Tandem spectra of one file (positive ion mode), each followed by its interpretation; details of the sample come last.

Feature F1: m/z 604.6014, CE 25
strong (>30%): 264.268 [C18H34N+] 334.172 333.169
medium (5-30%): 282.278 [C18H36NO+] 305.138 252.268 [C17H34N+] 306.141
weak (<5%): 586.591 [C40H76NO+ (loss of H2O)] 193.013
Tentatively the lipid Cer 40:1;O2 (C40H79NO3, [M+H-H2O]+). The spectrum may be mixed. Retention time: 12.6 min.

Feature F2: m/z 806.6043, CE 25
strong (>30%): 184.073 [C5H15NO4P+] 387.288
medium (5-30%): 420.323 [C22H47NO4P+] 415.319 95.086 [C7H11+] 81.070 [C6H9+] 361.272 392.293 [C20H43NO4P+] 93.070 [C7H9+] 121.101 [C9H13+] 322.345 86.097 [C5H12N+]
weak (<5%): 446.340 [C24H49NO4P+] 91.055 [C7H7+] 119.085 [C9H11+] 79.055 131.085 301.806 133.101 146.982 135.117 105.070 107.086 109.101
Tentative composition C47H85NO7P+. Retention time: 12.7 min.

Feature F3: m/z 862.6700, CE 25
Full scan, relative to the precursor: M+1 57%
strong (>30%): 184.073 [C5H15NO4P+]
medium (5-30%): 862.664 [precursor]
weak (<5%): 86.097 [C5H12N+]
Tentative composition C51H93NO7P+. Class: Glycerophospholipids. Retention time: 12.6 min.

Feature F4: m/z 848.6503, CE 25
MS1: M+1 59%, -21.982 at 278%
strong (>30%): 184.073
medium (5-30%): 848.651 [precursor]
weak (<5%): 86.097 [C5H12N+]
Tentative composition C48H92NNaO7P+. Class: Glycerophospholipids. Another ion of the same compound would help confirm this. Retention time: 12.7 min.

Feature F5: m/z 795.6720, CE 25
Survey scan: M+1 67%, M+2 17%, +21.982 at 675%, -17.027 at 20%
strong (>30%): 184.073 [C5H15NO4P+]
medium (5-30%): 795.673 [precursor] 264.268 [C18H34N+] 86.097 [C5H12N+]
weak (<5%): 612.607 [C42H78NO+ (loss of C5H14NO4P)]
Tentatively the lipid SM 42:2;O2 (C47H93N2O6P, [M+H-H2O]+). Another ion of the same compound would help confirm this. Retention time: 12.6 min.

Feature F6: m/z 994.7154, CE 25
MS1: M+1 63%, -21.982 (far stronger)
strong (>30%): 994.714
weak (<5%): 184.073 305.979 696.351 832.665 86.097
Precursor loses C6H10O5 to 832.665. Fragments with one fitting formula: 86.097 C5H12N+. Retention time: 12.7 min.

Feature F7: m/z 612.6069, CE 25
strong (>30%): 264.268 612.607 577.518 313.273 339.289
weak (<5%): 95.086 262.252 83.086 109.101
Tentative composition C42H78NO+. Another ion of the same compound would help confirm this. The spectrum may be mixed. Retention time: 12.7 min.

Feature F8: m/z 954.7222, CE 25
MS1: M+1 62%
strong (>30%): 264.268 [C18H34N+]
medium (5-30%): 954.722 [precursor] 630.617 [C42H80NO2+] 612.606 262.252 [C18H32N+] 252.268 [C17H34N+] 282.279 [C18H36NO+] 614.622 [C42H80NO+]
weak (<5%): 600.606
Tentatively the lipid Hex2Cer 42:2;O2 (C54H101NO13, [M+H-H2O]+). Retention time: 12.6 min.

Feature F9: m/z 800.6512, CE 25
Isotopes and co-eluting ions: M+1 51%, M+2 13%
strong (>30%): 184.073 [C5H15NO4P+]
medium (5-30%): 800.651 [precursor]
Ion C46H91NO7P+, likely [M+H]+ of C46H90NO7P; structure open. Class: Glycerophospholipids. Retention time: 12.7 min.

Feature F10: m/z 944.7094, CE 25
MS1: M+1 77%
strong (>30%): 184.073 [C5H15NO4P+]
medium (5-30%): 944.709 [precursor]
weak (<5%): 86.097
Ion C56H99NO8P+, likely [M+H]+ of C56H98NO8P; structure open. Class: Glycerophospholipids. Retention time: 12.7 min.

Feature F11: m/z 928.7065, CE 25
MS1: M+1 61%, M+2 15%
strong (>30%): 264.268 [C18H34N+]
medium (5-30%): 928.706 [precursor] 604.602 [C40H78NO2+] 586.591 [C40H76NO+] 252.268 [C17H34N+] 282.279 [C18H36NO+] 588.607 [C40H78NO+] 236.237 [C16H30N+]
weak (<5%): 574.593
Tentatively the lipid Hex2Cer 40:1;O2 (C52H99NO13, [M+H-H2O]+). Retention time: 12.8 min.

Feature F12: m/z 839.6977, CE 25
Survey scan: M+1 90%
strong (>30%): 184.073 [C5H15NO4P+]
medium (5-30%): 146.981 656.564 780.560 86.097 [C5H12N+]
weak (<5%): 634.583
Ion C49H96N2O6P+, likely [M+H]+ of C49H95N2O6P; structure open. Retention time: 12.8 min.

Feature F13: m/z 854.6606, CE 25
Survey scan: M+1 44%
strong (>30%): 184.073 [C5H15NO4P+]
medium (5-30%): 854.669 [precursor]
weak (<5%): 86.097
Tentative composition C49H93NO8P+. Retention time: 12.6 min.

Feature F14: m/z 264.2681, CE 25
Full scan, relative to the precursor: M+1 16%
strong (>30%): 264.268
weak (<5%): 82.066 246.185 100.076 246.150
Tentative composition C18H34N+. May be an in-source fragment. Retention time: 12.6 min.

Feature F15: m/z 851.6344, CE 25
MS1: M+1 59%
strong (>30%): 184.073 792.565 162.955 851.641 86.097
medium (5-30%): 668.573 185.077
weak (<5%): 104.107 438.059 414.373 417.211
Precursor loses C3H9N to 792.565. Fragments with one fitting formula: 86.097 C5H12N+. Retention time: 12.7 min.

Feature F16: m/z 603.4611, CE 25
strong (>30%): 333.169 [C19H25O5+]
medium (5-30%): 305.138 [C17H21O5+] 95.086 [C7H11+] 265.252 [C18H33O+] 81.070 [C6H9+] 83.086 [C6H11+] 109.101 [C8H13+] 97.101 [C7H13+] 121.101 [C9H13+] 135.117 [C10H15+] 85.101 [C6H13+] 193.013 [C9H5O5+] 393.226 [C22H33O6+] 374.196
weak (<5%): 111.117 [C8H15+] 247.241 149.133 [C11H17+] 123.117 [C9H15+] 287.237 107.086
[M+H]+ of C37H62O6; a weak lead is 1-O,4-O-didecyl 2-O-octyl benzene-1,2,4-tricarboxylate, CCCCCCCCCCOC(=O)c1ccc(C(=O)OCCCCCCCCCC)c(C(=O)OCCCCCCCC)c1 or something close to it. Class: Benzene and substituted derivatives. Retention time: 12.7 min.
Ranked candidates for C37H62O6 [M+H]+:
  1-O,2-O-didecyl 4-O-octyl benzene-1,2,4-tricarboxylate, CCCCCCCCCCOC(=O)c1ccc(C(=O)OCCCCCCCC)cc1C(=O)OCCCCCCCCCC 18%
  2-O,4-O-didecyl 1-O-octyl benzene-1,2,4-tricarboxylate, CCCCCCCCCCOC(=O)c1ccc(C(=O)OCCCCCCCC)c(C(=O)OCCCCCCCCCC)c1 9%
  1-O,4-O-didecyl 2-O-octyl benzene-1,2,4-tricarboxylate, CCCCCCCCCCOC(=O)c1ccc(C(=O)OCCCCCCCCCC)c(C(=O)OCCCCCCCC)c1 9%
  not listed 64%

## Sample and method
Organism: Homo sapiens
Mass spectrometer: ABI Sciex 6600 TripleTOF
Genotype: wild type
Strain: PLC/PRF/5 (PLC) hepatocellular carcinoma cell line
Material: Cultured cells
This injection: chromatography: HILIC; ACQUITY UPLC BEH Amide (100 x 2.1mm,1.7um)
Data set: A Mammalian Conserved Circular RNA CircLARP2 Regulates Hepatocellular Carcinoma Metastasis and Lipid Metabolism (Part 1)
